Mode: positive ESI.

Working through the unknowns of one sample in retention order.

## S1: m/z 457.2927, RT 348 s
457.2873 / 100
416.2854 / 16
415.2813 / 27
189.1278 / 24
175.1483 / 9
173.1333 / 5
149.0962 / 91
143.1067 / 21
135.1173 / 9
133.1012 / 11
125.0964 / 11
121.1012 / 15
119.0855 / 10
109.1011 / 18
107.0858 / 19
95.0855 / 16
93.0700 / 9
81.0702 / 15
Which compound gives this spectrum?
Precursor loses C2H2O to 415.2813. By mass alone: 173.1333 C13H17+, 135.1173 C10H15+, 133.1012 C10H13+, 125.0964 C8H13O+, 121.1012 C9H13+, 119.0855 C9H11+, 109.1011 C8H13+, 107.0858 C8H11+, 95.0855 C7H11+, 93.0700 C7H9+, 81.0702 C6H9+. Formula candidates: C26H42NaO5+ 0.11; C23H41N2O7+ 0.08. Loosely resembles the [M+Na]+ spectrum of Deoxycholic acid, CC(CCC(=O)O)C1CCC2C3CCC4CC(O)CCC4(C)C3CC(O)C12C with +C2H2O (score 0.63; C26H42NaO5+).

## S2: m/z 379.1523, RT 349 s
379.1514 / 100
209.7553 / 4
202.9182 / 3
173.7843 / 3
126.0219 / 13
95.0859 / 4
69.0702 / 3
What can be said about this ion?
Best ion formula, uncertain: C21H24NaO5+. A better scan would help confirm this.

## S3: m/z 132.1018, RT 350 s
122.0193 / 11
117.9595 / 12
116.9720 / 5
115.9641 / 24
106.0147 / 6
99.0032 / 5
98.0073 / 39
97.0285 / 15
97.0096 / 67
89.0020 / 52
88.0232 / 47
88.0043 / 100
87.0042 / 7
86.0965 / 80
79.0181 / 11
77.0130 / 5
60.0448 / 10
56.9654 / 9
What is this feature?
Likely formula C6H13NO2 ([M+H]+, ion C6H14NO2+). Much of the strong signal is not assigned to this ion.

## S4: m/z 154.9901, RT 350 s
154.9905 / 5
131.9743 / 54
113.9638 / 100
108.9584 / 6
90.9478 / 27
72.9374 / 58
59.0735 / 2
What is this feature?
Likely inorganic or metal-containing ion. (p = 0.80)

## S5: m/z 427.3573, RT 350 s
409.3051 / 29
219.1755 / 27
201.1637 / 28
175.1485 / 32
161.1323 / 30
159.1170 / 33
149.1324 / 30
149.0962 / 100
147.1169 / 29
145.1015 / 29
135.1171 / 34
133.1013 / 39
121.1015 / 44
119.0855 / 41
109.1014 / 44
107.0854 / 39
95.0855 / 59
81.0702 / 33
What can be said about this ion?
By mass alone: 161.1323 C12H17+, 159.1170 C12H15+, 149.1324 C11H17+, 147.1169 C11H15+, 145.1015 C11H13+, 135.1171 C10H15+, 133.1013 C10H13+, 121.1015 C9H13+, 119.0855 C9H11+, 109.1014 C8H13+, 107.0854 C8H11+, 95.0855 C7H11+, 81.0702 C6H9+.

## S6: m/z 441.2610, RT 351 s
229.0474 / 12 [C6H14O7P+]
173.0211 / 14 [C3H10O6P+]
155.0105 / 100 [C3H8O5P+]
149.0962 / 3
147.1168 / 3
121.1014 / 3
119.0858 / 3
111.1170 / 3
109.1012 / 3
98.9842 / 37 [H4O4P+]
97.1014 / 7 [C7H13+]
95.0856 / 5 [C7H11+]
83.0856 / 7 [C6H11+]
81.0701 / 4
71.0860 / 3
69.0702 / 7 [C5H9+]
57.0704 / 4 [C4H9+]
57.0340 / 5 [C3H5O+]
Annotation?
A weak lead: LPG O-14:1, C20H41O8P, [M+H]+. (p = 0.63)

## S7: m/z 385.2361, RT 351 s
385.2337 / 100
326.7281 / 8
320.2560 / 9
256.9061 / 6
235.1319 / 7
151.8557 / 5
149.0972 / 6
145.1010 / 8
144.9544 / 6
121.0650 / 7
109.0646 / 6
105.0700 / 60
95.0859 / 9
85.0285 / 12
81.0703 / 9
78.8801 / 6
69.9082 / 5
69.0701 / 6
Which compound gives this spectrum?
By mass alone: 145.1010 C11H13+, 121.0650 C8H9O+, 105.0700 C8H9+, 95.0859 C7H11+, 85.0285 C4H5O2+, 81.0703 C6H9+, 69.0701 C5H9+. Formula candidates: C24H33O4+ 0.25.

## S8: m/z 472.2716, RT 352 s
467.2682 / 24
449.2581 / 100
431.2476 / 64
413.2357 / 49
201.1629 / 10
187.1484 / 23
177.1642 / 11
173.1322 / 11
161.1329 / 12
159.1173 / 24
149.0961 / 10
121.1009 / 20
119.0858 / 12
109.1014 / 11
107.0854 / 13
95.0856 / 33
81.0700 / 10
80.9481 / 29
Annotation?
By mass alone: 173.1322 C13H17+, 161.1329 C12H17+, 159.1173 C12H15+, 121.1009 C9H13+, 119.0858 C9H11+, 109.1014 C8H13+, 107.0854 C8H11+, 95.0856 C7H11+, 81.0700 C6H9+.

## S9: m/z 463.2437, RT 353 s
463.2429 / 24 [C20H41NaO8P+ precursor]
329.0934 / 3
251.0295 / 6 [C6H13NaO7P+]
195.0031 / 5 [C3H9NaO6P+]
176.9924 / 15 [C3H7NaO5P+]
163.1091 / 3
151.0758 / 3
149.0963 / 100 [C10H13O+]
126.0224 / 3
121.1013 / 3
119.0861 / 3
109.1012 / 5 [C8H13+]
95.0860 / 4
93.0702 / 3
81.0701 / 12 [C6H9+]
79.0547 / 3
69.0702 / 3
55.0548 / 4
Annotation?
Likely the lipid LPG O-14:1 (C20H41O8P, [M+Na]+). (p = 0.77)

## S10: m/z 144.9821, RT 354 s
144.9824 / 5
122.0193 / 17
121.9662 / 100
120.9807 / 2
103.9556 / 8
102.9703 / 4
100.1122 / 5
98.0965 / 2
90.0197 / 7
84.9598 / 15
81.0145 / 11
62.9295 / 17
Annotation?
Likely inorganic or metal-containing ion. A better scan would help confirm this. (p = 0.78)

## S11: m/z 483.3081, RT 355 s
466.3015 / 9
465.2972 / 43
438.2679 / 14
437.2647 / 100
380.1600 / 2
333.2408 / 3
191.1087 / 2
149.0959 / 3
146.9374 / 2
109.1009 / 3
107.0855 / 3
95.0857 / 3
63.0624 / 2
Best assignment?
Precursor loses H2O to 465.2972, C2H6O to 437.2647. Formula candidates: C25H43N2O7+ 0.47.

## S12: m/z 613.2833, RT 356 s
516.3005 / 8 [C26H46NO7S+ loss of H3NO3S]
498.2887 / 17
497.4704 / 5
480.2760 / 30
463.2743 / 20 [C23H43O7S+]
462.2677 / 100 [C22H40NO9+]
437.4315 / 5
337.2531 / 52
319.2429 / 29
227.1439 / 8 [C16H19O+]
213.1639 / 8 [C16H21+]
209.1323 / 18
208.0645 / 18 [C7H14NO4S+]
199.1483 / 15 [C15H19+]
192.0655 / 15 [C10H10NO3+]
126.0221 / 41 [C2H8NO3S+]
119.0856 / 5 [C9H11+]
109.1015 / 6 [C8H13+]
Best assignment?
Tentatively 3-Sulfocholyltaurine, CC(CCC(=O)NCCS(=O)(=O)O)C1CCC2C3C(O)CC4CC(OS(=O)(=O)O)CCC4(C)C3CC(O)C12C or a related isomer (C26H45NO10S2, [M+NH4]+). Class: Steroids and steroid derivatives. (p = 0.52).
Chance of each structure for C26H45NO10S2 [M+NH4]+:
  0.14 3-Sulfocholyltaurine, CC(CCC(=O)NCCS(=O)(=O)O)C1CCC2C3C(O)CC4CC(OS(=O)(=O)O)CCC4(C)C3CC(O)C12C
  0.14 CC(CCC(=O)NCCS(=O)(=O)O)C1CCC2C3C(OS(=O)(=O)O)CC4CC(O)CCC4(C)C3CC(O)C12C
  0.03 CC(CCC(=O)NCCS(=O)(=O)O)C1CCC2C3C(O)CC4CC(O)CCC4(C)C3CC(OS(=O)(=O)O)C12C (in silico)
  0.69 something else

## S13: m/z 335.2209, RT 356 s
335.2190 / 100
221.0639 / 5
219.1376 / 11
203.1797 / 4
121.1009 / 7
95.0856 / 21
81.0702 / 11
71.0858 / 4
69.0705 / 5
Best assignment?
Precursor loses C5H8O4 to 203.1797. Formula candidates: C20H31O4+ 0.86. The first would be C20H30O4 as [M+H]+. If C20H31O4+: peaks explained: 219.1376 C14H19O2+, 203.1797 C15H23+, 121.1009 C9H13+, 95.0856 C7H11+, 81.0702 C6H9+, 71.0858 C5H11+, 69.0705 C5H9+.

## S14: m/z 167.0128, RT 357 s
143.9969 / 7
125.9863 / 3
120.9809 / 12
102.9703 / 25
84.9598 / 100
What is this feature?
Reads as calcium adduct ion (CaC5H7N2O2+). (p = 0.89)

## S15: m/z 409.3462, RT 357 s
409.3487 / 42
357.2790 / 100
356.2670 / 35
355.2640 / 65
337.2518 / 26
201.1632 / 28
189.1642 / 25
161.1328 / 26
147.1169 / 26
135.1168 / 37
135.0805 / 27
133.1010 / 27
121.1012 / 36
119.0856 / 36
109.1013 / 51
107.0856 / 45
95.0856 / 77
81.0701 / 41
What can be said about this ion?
By mass alone: 161.1328 C12H17+, 147.1169 C11H15+, 135.1168 C10H15+, 133.1010 C10H13+, 121.1012 C9H13+, 119.0856 C9H11+, 109.1013 C8H13+, 107.0856 C8H11+, 95.0856 C7H11+, 81.0701 C6H9+.

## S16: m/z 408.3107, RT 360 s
408.3159 / 19 [C24H42NO4+ precursor]
373.2740 / 38 [C24H37O3+ loss of H2O + NH3]
356.2664 / 6
355.2635 / 100 [C24H35O2+ loss of 2 H2O + NH3]
337.2538 / 43 [C24H33O+ loss of H9NO3]
319.2433 / 11 [C24H31+ loss of H11NO4]
207.0057 / 11
159.1168 / 11 [C12H15+]
135.0804 / 24 [C9H11O+]
133.1012 / 6 [C10H13+]
121.1012 / 9 [C9H13+]
109.1014 / 11 [C8H13+]
109.0284 / 6 [C6H5O2+]
107.0857 / 13 [C8H11+]
98.9845 / 17
95.0857 / 12 [C7H11+]
93.0700 / 6 [C7H9+]
81.0701 / 10 [C6H9+]
Which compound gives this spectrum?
Tentatively 7alpha-hydroxy-3-oxo-5beta-cholan-24-oate, CC(CCC(=O)O)C1CCC2C3C(O)CC4CC(=O)CCC4(C)C3CCC12C or a related isomer (C24H38O4, [M+NH4]+). (p = 0.65).
Chance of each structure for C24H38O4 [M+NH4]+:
  0.30 Apocholic acid, CC(CCC(=O)O)C1CCC2=C3CCC4CC(O)CCC4(C)C3CC(O)C21C
  0.12 7alpha-hydroxy-3-oxo-5beta-cholan-24-oate, CC(CCC(=O)O)C1CCC2C3C(O)CC4CC(=O)CCC4(C)C3CCC12C
  0.58 something else

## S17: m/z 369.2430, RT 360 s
369.2427 / 100 [C24H33O3+ precursor]
351.2317 / 2 [C24H31O2+ loss of H2O]
313.1196 / 15
268.1825 / 4 [C19H24O+•]
241.1594 / 4 [C17H21O+]
214.1349 / 2 [C15H18O+•]
195.1164 / 5 [C15H15+]
183.1171 / 4 [C14H15+]
171.1172 / 4 [C13H15+]
157.1009 / 2 [C12H13+]
155.0859 / 4 [C12H11+]
121.1010 / 2 [C9H13+]
109.1012 / 2 [C8H13+]
105.0700 / 15 [C8H9+]
97.0650 / 6 [C6H9O+]
95.0856 / 4 [C7H11+]
83.0493 / 19 [C5H7O+]
81.0700 / 5 [C6H9+]
What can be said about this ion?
Best ion formula, uncertain: C24H33O3+. (p = 0.69)

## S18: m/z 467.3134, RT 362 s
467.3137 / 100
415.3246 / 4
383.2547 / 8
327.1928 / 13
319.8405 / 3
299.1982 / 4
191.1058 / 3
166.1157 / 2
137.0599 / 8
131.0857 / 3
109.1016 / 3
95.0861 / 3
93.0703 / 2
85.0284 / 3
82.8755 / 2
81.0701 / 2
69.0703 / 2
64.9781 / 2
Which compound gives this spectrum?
Formula candidates: C23H48O7P+ 0.66. The first would be C23H47O7P as [M+H]+. If C23H48O7P+: main product ions: 383.2547 C18H40O6P+, 327.1928 C14H32O6P+, 299.1982 C13H32O5P+, 191.1058 C12H15O2+, 137.0599 C8H9O2+, 131.0857 C10H11+, 109.1016 C8H13+, 95.0861 C7H11+, 93.0703 C7H9+, 85.0284 C4H5O2+, 81.0701 C6H9+, 69.0703 C5H9+.

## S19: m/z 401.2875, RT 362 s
401.2880 / 100 [C20H42NaO6+ precursor]
383.3315 / 1
309.2403 / 2 [C17H34NaO3+ loss of C3H8O3]
115.0367 / 32 [C3H8NaO3+]
105.0698 / 1
Identity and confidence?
Likely formula C20H42O6 ([M+Na]+, ion C20H42NaO6+). (p = 0.85)

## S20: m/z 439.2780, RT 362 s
439.2776 / 100 [C21H40N2NaO6+ precursor]
352.2448 / 17 [C18H35NNaO4+ loss of C3H5NO2]
187.1489 / 10 [C14H19+]
177.1638 / 14 [C13H21+]
175.1484 / 11 [C13H19+]
163.1488 / 6 [C12H19+]
161.1325 / 10 [C12H17+]
159.1169 / 14 [C12H15+]
149.0963 / 16 [C10H13O+]
145.1015 / 6 [C11H13+]
135.1166 / 6 [C10H15+]
128.0319 / 22 [C3H7NNaO3+]
121.1013 / 18 [C9H13+]
119.0857 / 13 [C9H11+]
109.1013 / 15 [C8H13+]
107.0859 / 5 [C8H11+]
95.0858 / 24 [C7H11+]
81.0701 / 15 [C6H9+]
What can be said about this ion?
Best ion formula, uncertain: C21H40N2NaO6+. (p = 0.66)

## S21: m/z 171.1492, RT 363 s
171.1493 / 90 [C9H19N2O+ precursor]
148.9773 / 42
147.9897 / 4
142.1466 / 3
130.9666 / 17
130.0610 / 5
130.0504 / 4
125.9610 / 9
124.9741 / 9
107.9509 / 4
106.9632 / 29
100.1122 / 73 [C6H14N+ loss of C3H5NO]
89.9401 / 5
89.0711 / 79 [C3H9N2O+ loss of C6H10]
88.9527 / 100
83.0858 / 13 [C6H11+ loss of C3H8N2O]
72.0447 / 52 [C3H6NO+ loss of C6H13N]
55.0548 / 6 [C4H7+]
Annotation?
Likely formula C9H18N2O ([M+H]+, ion C9H19N2O+). (p = 0.90).
Chance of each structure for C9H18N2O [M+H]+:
  0.33 3-Cyclohexyl-1,1-dimethylurea, CN(C)C(=O)NC1CCCCC1
  0.04 1-Cyclohexyl-3-ethylurea, CCNC(=O)NC1CCCCC1
  0.63 something else

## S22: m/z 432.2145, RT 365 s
432.2150 / 100 [C25H31NNaO4+ precursor]
345.1692 / 6 [C21H24NNaO2+•]
165.0906 / 4 [C10H13O2+]
133.0648 / 4 [C9H9O+]
121.1011 / 4 [C9H13+]
109.1009 / 3 [C8H13+]
105.0700 / 3 [C8H9+]
81.0705 / 4 [C6H9+]
69.0705 / 3 [C5H9+]
67.0544 / 3 [C5H7+]
What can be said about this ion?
Likely formula C25H31NO4 ([M+Na]+, ion C25H31NNaO4+). Another ion of the same compound would help confirm this. (p = 0.85)

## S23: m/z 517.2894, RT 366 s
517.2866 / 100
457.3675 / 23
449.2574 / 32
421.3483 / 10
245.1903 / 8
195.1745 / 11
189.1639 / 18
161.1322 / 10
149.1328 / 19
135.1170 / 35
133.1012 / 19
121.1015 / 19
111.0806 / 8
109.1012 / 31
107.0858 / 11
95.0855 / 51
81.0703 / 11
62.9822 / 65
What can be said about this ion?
By mass alone: 161.1322 C12H17+, 149.1328 C11H17+, 135.1170 C10H15+, 133.1012 C10H13+, 121.1015 C9H13+, 111.0806 C7H11O+, 109.1012 C8H13+, 107.0858 C8H11+, 95.0855 C7H11+, 81.0703 C6H9+.

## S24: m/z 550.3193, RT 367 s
412.2549 / 4
400.2508 / 10
275.2376 / 6 [C19H31O+]
205.1224 / 17 [C13H17O2+]
191.1071 / 47 [C12H15O2+]
177.1266 / 4
177.0915 / 5 [C11H13O2+]
165.0907 / 4
163.1480 / 5 [C12H19+]
151.0756 / 100 [C9H11O2+]
149.1333 / 4 [C11H17+]
126.0220 / 46 [C2H8NO3S+]
123.1172 / 4
121.1011 / 10 [C9H13+]
109.1014 / 14 [C8H13+]
95.0857 / 14 [C7H11+]
83.0858 / 5 [C6H11+]
81.0702 / 6 [C6H9+]
Annotation?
Likely formula C30H47NO6S ([M+H]+, ion C30H48NO6S+). (p = 0.83)

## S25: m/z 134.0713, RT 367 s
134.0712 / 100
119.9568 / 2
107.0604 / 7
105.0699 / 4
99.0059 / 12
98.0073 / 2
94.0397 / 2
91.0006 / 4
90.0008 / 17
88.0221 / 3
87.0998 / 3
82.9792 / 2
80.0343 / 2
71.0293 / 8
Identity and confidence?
Composition C7H8N3+; not identified further. A better scan would help confirm this.
